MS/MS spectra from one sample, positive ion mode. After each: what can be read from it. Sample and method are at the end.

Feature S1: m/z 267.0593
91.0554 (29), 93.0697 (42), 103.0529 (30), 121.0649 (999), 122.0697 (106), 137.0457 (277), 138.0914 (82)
By mass alone: 137.0457 C5H5N4O+. Eluted at 0.6 min.

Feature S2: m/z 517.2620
86.0970 (242, C5H12N+), 143.1175 (336, C7H15N2O+), 157.0977 (225, C7H13N2O2+), 173.1298 (301), 185.0958 (169, C13H13O+), 199.1059 (159, C7H13N5O2+•), 201.1243 (199, C9H17N2O3+), 213.0872 (322, C9H13N2O4+), 230.1129 (999, C9H16N3O4+), 317.1462 (163, C12H21N4O6+)
Likely formula C21H36N6O9 ([M+H]+, ion C21H37N6O9+). Likely class: Polypeptides. This scan alone may not settle the call. Eluted at 3.1 min.

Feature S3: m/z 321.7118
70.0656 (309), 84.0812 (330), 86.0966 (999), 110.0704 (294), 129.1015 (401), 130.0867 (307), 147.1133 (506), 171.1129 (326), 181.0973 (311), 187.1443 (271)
By mass alone: 86.0966 C5H12N+, 84.0812 C5H10N+, 70.0656 C4H8N+. Possible markers: 86.0966 (leucine or isoleucine immonium), 84.0812 (lysine or pipecolate immonium), 70.0656 (proline immonium). Eluted at 3.3 min.

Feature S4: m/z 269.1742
105.0699 (429, C8H9+), 107.0854 (500, C8H11+), 119.0863 (429, C9H11+), 121.1011 (375, C9H13+), 133.1012 (999, C10H13+), 135.0805 (506, C9H11O+), 147.1167 (506, C11H15+), 149.1316 (388), 173.1330 (435, C13H17+), 179.1060 (811, C11H15O2+)
Likely formula C15H24O4 ([M+H]+, ion C15H25O4+). Eluted at 3.5 min.

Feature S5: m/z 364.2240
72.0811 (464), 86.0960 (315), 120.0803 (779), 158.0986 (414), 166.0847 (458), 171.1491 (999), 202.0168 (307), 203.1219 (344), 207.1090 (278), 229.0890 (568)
Likely formula C19H29N3O4 ([M+H]+, ion C19H30N3O4+). Eluted at 3.7 min.

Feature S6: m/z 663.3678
86.0616 (208), 86.0969 (293, C5H12N+), 129.1037 (357), 136.0748 (264, C6H8N4+•), 173.0925 (338, C7H13N2O3+), 185.1272 (217), 189.0851 (234), 201.1240 (329, C9H17N2O3+), 279.1338 (999, C14H19N2O4+), 385.2445 (233)
Likely formula C32H50N6O9 ([M+H]+, ion C32H51N6O9+). Likely class: Polypeptides. Eluted at 4.0 min.

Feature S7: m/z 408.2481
70.0660 (83, C4H8N+), 86.0971 (162, C5H12N+), 119.0497 (127, C8H7O+), 120.0809 (559, C8H10N+), 132.0798 (93), 136.0754 (999, C8H10NO+), 137.0805 (102), 197.1292 (108, C10H17N2O2+), 215.1378 (99), 249.1590 (251)
Ion formula probably C21H34N3O5+. Eluted at 4.0 min.
Candidates for C21H33N3O5 [M+H]+, with the chance of each: Tyr-Leu-Leu, CC(C)CC(NC(=O)C(CC(C)C)NC(=O)C(N)Cc1ccc(O)cc1)C(=O)O (0.23); Neurotensin 11-13, CCC(C)C(NC(=O)C(N)Cc1ccc(O)cc1)C(=O)NC(CC(C)C)C(=O)O (0.11); Tyr-Ile-Ile, CCC(C)C(NC(=O)C(NC(=O)C(N)Cc1ccc(O)cc1)C(C)CC)C(=O)O (0.04); Tyr-Leu-Ile, CCC(C)C(NC(=O)C(CC(C)C)NC(=O)C(N)Cc1ccc(O)cc1)C(=O)O (0.04); other (0.58)

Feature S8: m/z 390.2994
133.1017 (437, C10H13+), 145.1020 (519, C11H13+), 147.1173 (694, C11H15+), 159.1169 (585, C12H15+), 213.1651 (595), 245.1548 (386, C16H21O2+), 335.2374 (408), 353.2479 (999), 355.2607 (824), 371.2580 (986)
The ion is C24H40NO3+. Likely class: Steroids and steroid derivatives. This scan alone may not settle the call. Eluted at 5.6 min.

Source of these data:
Sample origin: Acinonyx jubatus
Instrument: maXis
Sample metadata: material: feces; health: healthy; method: C18 positive ESI maXis
Title: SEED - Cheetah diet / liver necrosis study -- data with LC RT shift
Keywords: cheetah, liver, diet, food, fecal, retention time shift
